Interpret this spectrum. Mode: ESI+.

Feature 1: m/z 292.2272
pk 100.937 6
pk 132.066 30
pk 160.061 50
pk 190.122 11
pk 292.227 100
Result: The ion is C18H30NO2+. This scan alone may not settle the call. Eluted at 234 s.

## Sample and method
Sample origin: Mus musculus
Instrument: Q Exactive
Study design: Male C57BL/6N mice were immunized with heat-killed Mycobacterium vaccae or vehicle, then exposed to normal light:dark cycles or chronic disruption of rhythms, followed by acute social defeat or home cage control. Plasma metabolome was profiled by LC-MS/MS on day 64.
Latitude and longitude as deposited: 40.10 N, 107.25 W
Time: day 64
Treatment: heat-killed Mycobacterium vaccae immunization
Strain: C57BL/6N
Setting: normal light:dark cycle
Method: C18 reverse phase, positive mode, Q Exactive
Social defeat: no (home cage control)
Material: blood plasma
Dataset: ONR Primary - plasma
